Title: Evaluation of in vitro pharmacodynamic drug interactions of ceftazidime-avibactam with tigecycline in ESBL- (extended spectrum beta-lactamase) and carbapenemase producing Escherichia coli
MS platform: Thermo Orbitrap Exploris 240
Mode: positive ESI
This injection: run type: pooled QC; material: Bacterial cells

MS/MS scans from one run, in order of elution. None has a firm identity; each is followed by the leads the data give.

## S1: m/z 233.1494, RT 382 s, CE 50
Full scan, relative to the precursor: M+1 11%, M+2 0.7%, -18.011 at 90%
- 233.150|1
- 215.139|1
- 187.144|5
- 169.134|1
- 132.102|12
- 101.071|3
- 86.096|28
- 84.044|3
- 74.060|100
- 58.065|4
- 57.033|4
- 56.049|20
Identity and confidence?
C10H21N2O4+; most likely C10H20N2O4 as [M+H]+. No structure assigned. Class: Carboxylic acids and derivatives.
Peak assignments: 56.049 = C3H6N+ | 58.065 = C3H8N+ | 74.060 = C3H8NO+ | 86.096 = C5H12N+ | 132.102 = C6H14NO2+ | 187.144 = C9H19N2O2+ loss of CH2O2 | 233.150 = C10H21N2O4+ (precursor)
Possible structures for C10H20N2O4 [M+H]+ (probability): Threonylleucine, CC(C)CC(NC(=O)C(N)C(C)O)C(=O)O: 30% | Thr-Ile, CCC(C)C(NC(=O)C(N)C(C)O)C(=O)O: 10% | not listed: 60%

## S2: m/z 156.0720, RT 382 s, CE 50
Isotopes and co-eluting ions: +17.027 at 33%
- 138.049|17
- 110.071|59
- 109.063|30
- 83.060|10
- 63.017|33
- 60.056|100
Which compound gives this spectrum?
By mass alone: 83.060 C4H7N2+.

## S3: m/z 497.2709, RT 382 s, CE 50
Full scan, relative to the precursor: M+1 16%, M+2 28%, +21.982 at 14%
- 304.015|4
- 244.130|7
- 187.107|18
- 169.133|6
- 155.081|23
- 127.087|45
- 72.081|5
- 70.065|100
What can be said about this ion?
Tentatively CC(NC(=O)C1CCCN1C(=O)CNC(=O)C(NC(=O)C1CCCN1C(=O)CN)C(C)C)C(=O)O or a related isomer (C22H36N6O7, [M+H]+).
Peak assignments: 70.065 = C4H8N+ | 72.081 = C4H10N+ | 127.087 = C6H11N2O+ | 155.081 = C7H11N2O2+ | 169.133 = C9H17N2O+ | 187.107 = C8H15N2O3+ | 244.130 = C10H18N3O4+
Possible structures for C22H36N6O7 [M+H]+ (probability): CC(NC(=O)C1CCCN1C(=O)CNC(=O)C(NC(=O)C1CCCN1C(=O)CN)C(C)C)C(=O)O: 55% | not listed: 45%

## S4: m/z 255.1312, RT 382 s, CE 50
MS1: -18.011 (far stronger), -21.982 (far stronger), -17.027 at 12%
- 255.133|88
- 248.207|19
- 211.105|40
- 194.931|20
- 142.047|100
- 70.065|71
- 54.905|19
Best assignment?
C10H20N2NaO4+; most likely C10H20N2O4 as [M+Na]+. No structure assigned. Class: Carboxylic acids and derivatives. This scan alone may not settle the call.
Peak assignments: 70.065 = C4H8N+ | 142.047 = C4H9NNaO3+ | 211.105 = C8H16N2NaO3+ loss of C2H4O | 255.133 = C10H20N2NaO4+ (precursor)
Possible structures for C10H20N2O4 [M+Na]+ (probability): Ile-Thr, CCC(C)C(N)C(=O)NC(C(=O)O)C(C)O: 6% | Thr-Ile, CCC(C)C(NC(=O)C(N)C(C)O)C(=O)O: 3% | Threonylleucine, CC(C)CC(NC(=O)C(N)C(C)O)C(=O)O: 3% | not listed: 88%

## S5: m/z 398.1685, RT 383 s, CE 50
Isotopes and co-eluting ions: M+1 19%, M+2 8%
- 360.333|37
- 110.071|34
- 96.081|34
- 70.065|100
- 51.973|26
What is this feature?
Tentatively Glu-Ile-Val, CCC(C)C(NC(=O)C(N)CCC(=O)O)C(=O)NC(C(=O)O)C(C)C or a related isomer (C16H29N3O6, [M+K]+). This ion alone may not settle the call.
Peak assignments: 70.065 = C4H8N+ | 96.081 = C6H10N+ | 110.071 = C5H8N3+

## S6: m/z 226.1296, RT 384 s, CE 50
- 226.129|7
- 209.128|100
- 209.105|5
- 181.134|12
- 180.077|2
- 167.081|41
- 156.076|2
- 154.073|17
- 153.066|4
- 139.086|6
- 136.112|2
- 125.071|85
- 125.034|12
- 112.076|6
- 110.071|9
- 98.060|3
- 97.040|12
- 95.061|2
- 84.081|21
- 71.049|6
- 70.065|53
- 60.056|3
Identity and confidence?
By mass alone: 167.081 C8H11N2O2+, 139.086 C7H11N2O+, 125.071 C6H9N2O+, 125.034 C5H5N2O2+, 110.071 C5H8N3+, 97.040 C4H5N2O+, 84.081 C5H10N+, 70.065 C4H8N+. The spectrum may be mixed.

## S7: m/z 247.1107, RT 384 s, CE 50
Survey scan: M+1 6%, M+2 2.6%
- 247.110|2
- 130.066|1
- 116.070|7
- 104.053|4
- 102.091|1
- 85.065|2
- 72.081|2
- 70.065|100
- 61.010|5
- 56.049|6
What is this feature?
[M+H]+ of C10H18N2O3S; probably Methionylproline, CSCCC(N)C(=O)N1CCCC1C(=O)O or a near isomer. Class: Carboxylic acids and derivatives.
Peak assignments: 56.049 = C3H6N+ | 61.010 = C2H5S+ | 70.065 = C4H8N+ | 116.070 = C5H10NO2+ | 247.110 = C10H19N2O3S+ (precursor)
Possible structures for C10H18N2O3S [M+H]+ (probability): Methionylproline, CSCCC(N)C(=O)N1CCCC1C(=O)O: 73% | Prolyl-Methionine, CSCCC(NC(=O)C1CCCN1)C(=O)O: 4% | not listed: 23%

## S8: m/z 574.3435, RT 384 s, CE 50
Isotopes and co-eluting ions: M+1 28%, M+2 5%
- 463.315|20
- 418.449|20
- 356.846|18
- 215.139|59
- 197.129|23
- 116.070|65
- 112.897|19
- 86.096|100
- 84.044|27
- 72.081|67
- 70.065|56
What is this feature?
C26H48N5O9+; most likely C26H47N5O9 as [M+H]+. No structure assigned. This scan alone may not settle the call.
Peak assignments: 70.065 = C4H8N+ | 72.081 = C4H10N+ | 84.044 = C4H6NO+ | 86.096 = C5H12N+ | 116.070 = C5H10NO2+ | 197.129 = C10H17N2O2+ | 215.139 = C10H19N2O3+ | 463.315 = C24H41N5O4+•
